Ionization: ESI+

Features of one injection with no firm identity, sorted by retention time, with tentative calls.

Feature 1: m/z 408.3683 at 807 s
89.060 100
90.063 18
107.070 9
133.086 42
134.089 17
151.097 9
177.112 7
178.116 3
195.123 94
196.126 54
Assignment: [M+NH4]+ of C22H46O5; a weak lead is 2-[2-[2-(2-tetradecoxyethoxy)ethoxy]ethoxy]ethanol, CCCCCCCCCCCCCCOCCOCCOCCOCCO or something close to it. Class: Organooxygen compounds. Estimated probability 0.61.
Structure candidates for C22H46O5 [M+NH4]+, most likely first: 2-[2-[2-(2-tetradecoxyethoxy)ethoxy]ethoxy]ethanol, CCCCCCCCCCCCCCOCCOCCOCCOCCO, p=61%; not listed, p=39%
Peak formulas, by exact mass: m/z 195.123 C8H19O5+; m/z 151.097 C6H15O4+; m/z 107.070 C4H11O3+

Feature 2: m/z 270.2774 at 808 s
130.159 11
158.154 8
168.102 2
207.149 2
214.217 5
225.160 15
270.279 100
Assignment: Likely formula C17H35NO ([M+H]+, ion C17H36NO+). Estimated probability 0.81.
Structure candidates for C17H35NO [M+H]+, most likely first: N,N-dibutylnonanamide, CCCCCCCCC(=O)N(CCCC)CCCC, p=7%; N-octylnonanamide, CCCCCCCCNC(=O)CCCCCCCC, p=5%; 7-methyl-N-octyloctanamide, CCCCCCCCNC(=O)CCCCCC(C)C, p=4%; not listed, p=84%
Peak formulas, by exact mass: m/z 270.279 precursor; m/z 214.217 C13H28NO+ (loss of C4H8); m/z 158.154 C9H20NO+; m/z 130.159 C8H20N+

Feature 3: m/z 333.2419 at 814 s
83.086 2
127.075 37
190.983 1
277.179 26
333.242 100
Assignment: Ion formula probably C21H33O3+. Estimated probability 0.89.
Structure candidates for C21H32O3 [M+H]+, most likely first: (4-butoxyphenyl) 4-butylcyclohexane-1-carboxylate, CCCCOc1ccc(OC(=O)C2CCC(CCCC)CC2)cc1, p=7%; CC(C)(C)OC(=O)C=CC1=CCC2C(C)(C)CCCC2(C)C1C=O, p=4%; not listed, p=89%
Peak formulas, by exact mass: m/z 333.242 precursor; m/z 277.179 C17H25O3+ (loss of C4H8); m/z 127.075 C7H11O2+; m/z 83.086 C6H11+
